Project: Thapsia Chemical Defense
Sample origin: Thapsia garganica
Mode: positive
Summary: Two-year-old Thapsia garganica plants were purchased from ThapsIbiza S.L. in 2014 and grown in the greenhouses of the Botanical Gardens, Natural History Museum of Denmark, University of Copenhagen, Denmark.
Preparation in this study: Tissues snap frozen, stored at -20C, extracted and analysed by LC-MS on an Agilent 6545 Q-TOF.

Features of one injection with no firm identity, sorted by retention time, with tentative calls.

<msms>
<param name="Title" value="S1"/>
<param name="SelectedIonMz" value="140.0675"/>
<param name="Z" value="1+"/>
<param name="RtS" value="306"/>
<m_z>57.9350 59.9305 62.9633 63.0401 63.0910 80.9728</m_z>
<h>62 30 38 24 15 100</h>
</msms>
Best ion formula, uncertain: C5H11NNaO2+. This scan alone may not settle the call. Much of the strong signal is not assigned to this ion.

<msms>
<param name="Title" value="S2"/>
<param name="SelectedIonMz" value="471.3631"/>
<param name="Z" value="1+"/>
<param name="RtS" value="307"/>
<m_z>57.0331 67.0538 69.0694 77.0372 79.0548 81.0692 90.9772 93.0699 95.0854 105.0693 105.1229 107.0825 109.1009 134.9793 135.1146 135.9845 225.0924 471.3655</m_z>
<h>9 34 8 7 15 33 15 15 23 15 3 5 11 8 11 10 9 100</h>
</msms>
Low-mass fragments fit 109.1009 C8H13+, 105.0693 C8H9+, 95.0854 C7H11+, 93.0699 C7H9+, 81.0692 C6H9+, 79.0548 C6H7+, 69.0694 C5H9+, 67.0538 C5H7+, 57.0331 C3H5O+.

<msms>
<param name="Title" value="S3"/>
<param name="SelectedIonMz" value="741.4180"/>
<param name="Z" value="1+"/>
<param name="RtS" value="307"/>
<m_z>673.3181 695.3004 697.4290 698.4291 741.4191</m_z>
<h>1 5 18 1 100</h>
<assignment>"" "" "C39H62NaO9+ (loss of CO2)" "" "C40H62NaO11+ (precursor)"</assignment>
</msms>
Best ion formula, uncertain: C40H62NaO11+. This scan alone may not settle the call.
